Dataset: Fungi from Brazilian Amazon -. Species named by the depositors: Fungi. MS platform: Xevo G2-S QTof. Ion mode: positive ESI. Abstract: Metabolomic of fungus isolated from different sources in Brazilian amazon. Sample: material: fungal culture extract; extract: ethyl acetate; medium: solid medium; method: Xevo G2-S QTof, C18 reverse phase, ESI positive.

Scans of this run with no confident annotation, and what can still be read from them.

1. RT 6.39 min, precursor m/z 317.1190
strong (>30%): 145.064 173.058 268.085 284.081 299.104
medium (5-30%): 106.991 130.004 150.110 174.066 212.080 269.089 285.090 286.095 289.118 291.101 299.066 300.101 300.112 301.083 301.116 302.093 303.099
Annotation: Reads as metal adduct ion.

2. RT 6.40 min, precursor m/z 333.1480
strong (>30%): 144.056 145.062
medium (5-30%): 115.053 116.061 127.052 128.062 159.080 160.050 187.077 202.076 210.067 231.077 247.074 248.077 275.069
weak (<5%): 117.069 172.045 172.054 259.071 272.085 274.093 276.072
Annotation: Probably not a sample metabolite as such: calcium adduct ion, CaC16H25N2O3+.

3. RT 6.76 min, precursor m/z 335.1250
strong (>30%): 161.059 [C10H9O2+ loss of C11H10O2] 335.125 [precursor]
medium (5-30%): 175.074 [C11H11O2+ loss of C10H8O2] 307.093 [C19H15O4+ loss of C2H4]
weak (<5%): 102.032 102.097 136.924 162.062 164.990 174.066 176.079 183.138 199.138 204.201 297.126 299.104 [C21H15O2+ loss of 2 H2O] 316.140 317.110 317.122 318.126 318.281 319.095 [C20H15O4+ loss of CH4]
Annotation: Best ion formula, uncertain: C21H19O4+. This ion alone may not settle the call.

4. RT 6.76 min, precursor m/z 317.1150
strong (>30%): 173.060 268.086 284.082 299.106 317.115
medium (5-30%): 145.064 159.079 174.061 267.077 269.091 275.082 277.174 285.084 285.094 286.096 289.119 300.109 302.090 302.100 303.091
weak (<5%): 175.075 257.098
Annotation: Reads as metal adduct ion.
